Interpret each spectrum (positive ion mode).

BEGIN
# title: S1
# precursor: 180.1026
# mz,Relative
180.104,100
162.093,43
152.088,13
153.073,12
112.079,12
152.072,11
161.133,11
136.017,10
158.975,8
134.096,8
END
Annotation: Neutral losses: C2H4 to 152.072. Elutes at 6.0 min.

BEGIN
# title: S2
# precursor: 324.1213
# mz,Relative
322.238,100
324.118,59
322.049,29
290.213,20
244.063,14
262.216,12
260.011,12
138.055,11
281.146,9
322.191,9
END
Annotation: Unknown. Elutes at 6.0 min.

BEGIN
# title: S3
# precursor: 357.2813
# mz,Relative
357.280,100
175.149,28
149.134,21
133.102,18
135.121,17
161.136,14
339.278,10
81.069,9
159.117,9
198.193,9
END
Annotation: Fragments with one fitting formula: 149.134 C11H17+, 133.102 C10H13+, 81.069 C6H9+. Elutes at 6.0 min.

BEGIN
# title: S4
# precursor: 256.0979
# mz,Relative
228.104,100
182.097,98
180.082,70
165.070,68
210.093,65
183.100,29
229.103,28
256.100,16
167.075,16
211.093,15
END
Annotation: Ion formula C15H14NO3+; adduct and structure open. This scan alone may not settle the call. Elutes at 6.0 min.

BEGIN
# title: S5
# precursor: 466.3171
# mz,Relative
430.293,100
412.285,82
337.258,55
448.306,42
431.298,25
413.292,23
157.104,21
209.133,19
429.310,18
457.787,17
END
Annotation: Ion formula C26H44NO6+; adduct and structure open. Elutes at 6.0 min.

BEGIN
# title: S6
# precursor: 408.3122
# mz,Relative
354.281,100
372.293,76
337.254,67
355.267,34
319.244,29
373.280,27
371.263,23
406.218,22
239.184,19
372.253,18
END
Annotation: Ion C24H42NO4+, likely [M+H]+ of C24H41NO4; structure open. Elutes at 6.1 min.

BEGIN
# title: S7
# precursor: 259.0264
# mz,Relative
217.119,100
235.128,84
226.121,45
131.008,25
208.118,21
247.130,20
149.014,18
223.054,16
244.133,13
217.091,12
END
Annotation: Probably not a sample metabolite as such: iron adduct ion, FeC9H15O5+. This scan alone may not settle the call. Elutes at 6.1 min.

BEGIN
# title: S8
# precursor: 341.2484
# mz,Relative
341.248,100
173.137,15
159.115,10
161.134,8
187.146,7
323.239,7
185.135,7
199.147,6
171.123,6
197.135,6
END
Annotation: Ion formula C23H33O2+; adduct and structure open. May be an in-source fragment. Elutes at 6.1 min.

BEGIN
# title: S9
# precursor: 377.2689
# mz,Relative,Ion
341.247,100,C23H33O2+ (2 H2O lost)
359.259,51,C23H35O3+ (H2O lost)
342.252,27,
360.262,17,
323.233,8,
171.118,7,C13H15+
121.102,7,C9H13+
199.150,7,
185.134,6,
240.185,6,
END
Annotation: Ion C23H37O4+, likely [M+H]+ of C23H36O4; structure open. This scan alone may not settle the call. Elutes at 6.1 min.
Chance of each structure: Norcholic acid, CC(CC(=O)O)C1CCC2C3C(O)CC4CC(O)CCC4(C)C3CC(O)C12C as [M+H-H2O]+: 0.07; CC(CC(=O)O)C1CCC2C3C=CC4CC(O)CCC4(C)C3CC(O)C12C as [M+H]+: 0.04; something else: 0.89

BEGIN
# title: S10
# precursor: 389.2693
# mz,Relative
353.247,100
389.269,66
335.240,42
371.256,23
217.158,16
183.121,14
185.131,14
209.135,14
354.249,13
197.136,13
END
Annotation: Ion formula C24H37O4+; adduct and structure open. Elutes at 6.2 min.

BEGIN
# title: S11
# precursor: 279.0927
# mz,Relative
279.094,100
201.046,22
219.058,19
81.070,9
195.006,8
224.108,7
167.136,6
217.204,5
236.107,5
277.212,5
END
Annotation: Tentative composition C18H16OP+. This scan alone may not settle the call. Elutes at 6.3 min.

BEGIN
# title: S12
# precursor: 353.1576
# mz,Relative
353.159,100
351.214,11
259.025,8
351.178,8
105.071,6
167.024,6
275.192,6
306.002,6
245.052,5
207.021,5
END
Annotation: Fragments with one fitting formula: 105.071 C8H9+. Elutes at 6.4 min.

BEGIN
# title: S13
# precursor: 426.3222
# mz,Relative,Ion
355.264,100,C24H35O2+ (H9NO3 lost)
373.274,54,C24H37O3+ (2 H2O + NH3 lost)
356.267,22,
426.325,20,C24H44NO5+ (precursor)
374.280,14,
391.283,8,C24H39O4+ (H2O + NH3 lost)
213.162,7,
159.117,4,C12H15+
161.136,4,
END
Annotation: Ion C24H44NO5+, likely [M+NH4]+ of C24H40O5; structure open. Class: Steroids and steroid derivatives. This scan alone may not settle the call. Elutes at 6.6 min.
Chance of each structure for C24H40O5 [M+NH4]+: cholic acid, CC(CCC(=O)O)C1CCC2C3C(O)CC4CC(O)CCC4(C)C3CC(O)C12C: 0.30; 1,3,12-Trihydroxycholan-24-oic acid, CC(CCC(=O)O)C1CCC2C3CCC4CC(O)CC(O)C4(C)C3CC(O)C12C: 0.06; 1beta,3alpha,7alpha-Trihydroxy-5beta-cholan-24-oic Acid, CC(CCC(=O)O)C1CCC2C3C(O)CC4CC(O)CC(O)C4(C)C3CCC12C: 0.05; CC(CCC(=O)O)C1CC(O)C2C3CCC4CC(O)CCC4(C)C3C(O)CC12C: 0.04; avicholic acid, CC(CCC(=O)O)C1C(O)CC2C3C(O)CC4CC(O)CCC4(C)C3CCC21C: 0.03; something else: 0.52

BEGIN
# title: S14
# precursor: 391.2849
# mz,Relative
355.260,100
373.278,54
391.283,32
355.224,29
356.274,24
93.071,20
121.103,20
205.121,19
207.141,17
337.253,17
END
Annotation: Ion formula C24H39O4+; adduct and structure open. Elutes at 6.6 min.

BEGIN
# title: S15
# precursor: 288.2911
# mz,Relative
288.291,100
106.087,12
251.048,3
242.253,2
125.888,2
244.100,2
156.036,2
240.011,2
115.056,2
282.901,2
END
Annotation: Tentative composition C17H38NO2+. Elutes at 6.6 min.

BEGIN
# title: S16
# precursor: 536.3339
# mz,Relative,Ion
184.075,100,C5H15NO4P+
518.326,89,C26H49NO7P+ (H2O lost)
104.107,24,C5H14NO+
519.326,19,
536.330,10,C26H51NO8P+ (precursor)
534.317,8,
496.301,7,
125.001,6,C2H6O4P+
484.794,6,
304.949,5,
END
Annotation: Ion C26H51NO8P+, likely [M+H]+ of C26H50NO8P; structure open. Elutes at 6.7 min.

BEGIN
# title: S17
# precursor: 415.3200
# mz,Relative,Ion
397.311,100,C27H41O2+ (H2O lost)
415.319,59,C27H43O3+ (precursor)
255.211,40,C19H27+
131.088,25,
211.150,17,C16H19+
181.120,16,
209.140,16,
121.101,15,C9H13+
398.319,14,C27H42O2+•
413.232,14,
END
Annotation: Tentative composition C27H43O3+. Elutes at 6.8 min.

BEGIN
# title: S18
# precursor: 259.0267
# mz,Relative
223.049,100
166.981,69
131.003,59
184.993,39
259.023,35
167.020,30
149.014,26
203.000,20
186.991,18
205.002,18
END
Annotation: Probably not a sample metabolite as such: iron adduct ion, FeC9H15O5+. This scan alone may not settle the call. Elutes at 6.9 min.

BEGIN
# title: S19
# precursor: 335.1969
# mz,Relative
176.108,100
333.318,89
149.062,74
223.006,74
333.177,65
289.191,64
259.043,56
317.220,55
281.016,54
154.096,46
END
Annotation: Tentative composition C18H27N2O4+. Much of the strong signal is not assigned to this ion. Elutes at 6.9 min.

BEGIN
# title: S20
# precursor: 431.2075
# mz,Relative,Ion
133.065,100,C9H9O+
297.133,54,C15H21O6+
429.281,32,
279.123,10,C15H19O5+
413.307,10,
429.323,8,
134.069,8,
298.135,8,
415.321,7,
257.193,6,
END
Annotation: Tentative composition C24H31O7+. This scan alone may not settle the call. Elutes at 7.0 min.

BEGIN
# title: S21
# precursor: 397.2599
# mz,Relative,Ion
285.134,100,C14H21O6+
267.124,89,C14H19O5+
341.196,37,C18H29O6+ (C4H8 lost)
163.112,35,C11H15O+
323.186,30,C18H27O5+ (C4H10O lost)
268.132,15,C14H20O5+•
219.177,13,
149.060,13,C9H9O2+
107.051,10,
286.135,6,
END
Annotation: Tentatively CC(C)(C)c1cc(CCC(=O)OCC(CO)(CO)CO)cc(C(C)(C)C)c1O or a related isomer (C22H36O6, [M+H]+). Class: Fatty Acyls. Elutes at 7.0 min.
Chance of each structure for C22H36O6 [M+H]+: CC(C)(C)c1cc(CCC(=O)OCC(CO)(CO)CO)cc(C(C)(C)C)c1O: 0.44; something else: 0.56

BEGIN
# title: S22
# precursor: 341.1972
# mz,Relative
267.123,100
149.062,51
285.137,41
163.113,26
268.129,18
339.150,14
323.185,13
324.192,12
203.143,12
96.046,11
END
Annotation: Ion formula C18H29O6+; adduct and structure open. This scan alone may not settle the call. Elutes at 7.0 min.

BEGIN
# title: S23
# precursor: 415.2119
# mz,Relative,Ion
119.085,100,C9H11+
415.217,19,C24H31O6+ (precursor)
135.081,18,C9H11O+
267.123,13,C14H19O5+
341.197,13,
399.338,6,
133.110,5,
357.281,5,
137.077,5,
229.072,5,C10H13O6+
END
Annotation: Ion C24H31O6+, likely [M+H]+ of C24H30O6; structure open. Elutes at 7.0 min.

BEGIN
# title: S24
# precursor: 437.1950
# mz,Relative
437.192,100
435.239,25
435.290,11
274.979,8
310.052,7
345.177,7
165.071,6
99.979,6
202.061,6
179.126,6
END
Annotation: Tentative composition C24H30NaO6+. Another ion of the same compound would help confirm this. Elutes at 7.1 min.

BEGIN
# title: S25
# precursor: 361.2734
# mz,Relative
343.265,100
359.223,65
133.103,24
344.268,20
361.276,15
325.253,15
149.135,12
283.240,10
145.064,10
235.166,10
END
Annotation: Tentative composition C23H37O3+. Elutes at 7.1 min.

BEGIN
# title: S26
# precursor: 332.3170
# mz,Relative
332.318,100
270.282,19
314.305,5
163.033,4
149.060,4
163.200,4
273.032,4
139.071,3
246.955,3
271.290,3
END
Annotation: Tentative composition C19H42NO3+. Elutes at 7.1 min.

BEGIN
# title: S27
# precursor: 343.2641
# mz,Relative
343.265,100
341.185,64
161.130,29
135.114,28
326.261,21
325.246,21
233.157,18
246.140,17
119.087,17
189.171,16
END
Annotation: Ion formula C23H35O2+; adduct and structure open. This scan alone may not settle the call. Much of the strong signal is not assigned to this ion. Elutes at 7.1 min.

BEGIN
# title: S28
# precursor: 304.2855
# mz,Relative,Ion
304.285,100,C17H38NO3+ (precursor)
256.264,17,C16H34NO+ (CH4O2 lost)
257.269,3,
118.088,2,C5H12NO2+
122.079,2,
286.268,1,
243.254,1,
END
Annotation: Ion formula C17H38NO3+; adduct and structure open. This scan alone may not settle the call. Elutes at 7.1 min.

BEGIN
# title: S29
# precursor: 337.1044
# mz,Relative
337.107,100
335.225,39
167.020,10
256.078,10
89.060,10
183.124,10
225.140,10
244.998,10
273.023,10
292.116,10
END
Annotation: Tentative composition C18H18NaO5+. The call may need more than this one scan. Elutes at 7.1 min.

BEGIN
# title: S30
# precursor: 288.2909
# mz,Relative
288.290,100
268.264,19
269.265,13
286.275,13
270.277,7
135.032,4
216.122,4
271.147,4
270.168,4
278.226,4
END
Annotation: Ion formula C17H38NO2+; adduct and structure open. Elutes at 7.2 min.

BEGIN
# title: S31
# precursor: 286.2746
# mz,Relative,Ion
268.265,100,C17H34NO+ (H2O lost)
286.271,38,
135.117,19,C10H15+
149.009,14,
106.087,10,C4H12NO2+
269.265,10,
268.223,7,
169.101,6,
193.995,6,
119.087,6,
END
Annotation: Ion C17H36NO2+, likely [M+H]+ of C17H35NO2; structure open. Elutes at 7.2 min.

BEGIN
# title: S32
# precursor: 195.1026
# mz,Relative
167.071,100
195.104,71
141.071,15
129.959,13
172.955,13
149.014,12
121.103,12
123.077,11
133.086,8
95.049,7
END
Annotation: Tentative formulas, best first: C11H15O3+ (score 0.29, explains 32%). Neutral losses: C2H4 to 167.071, 3 H2O to 141.071. Elutes at 7.2 min.

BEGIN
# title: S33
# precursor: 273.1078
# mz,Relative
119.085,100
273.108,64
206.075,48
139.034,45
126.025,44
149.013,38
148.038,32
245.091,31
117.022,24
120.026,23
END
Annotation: Fragments with one fitting formula: 119.085 C9H11+. Elutes at 7.3 min.

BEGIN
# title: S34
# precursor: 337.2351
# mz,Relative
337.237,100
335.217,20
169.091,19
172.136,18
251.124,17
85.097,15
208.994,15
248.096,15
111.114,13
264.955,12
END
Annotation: Tentative composition C18H34NaO4+. Another ion of the same compound would help confirm this. Elutes at 7.3 min.

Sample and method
Organism: Mus musculus
MS platform: maXis
Material: liver
Treatment: poly I:C, no Streptococcus
Title: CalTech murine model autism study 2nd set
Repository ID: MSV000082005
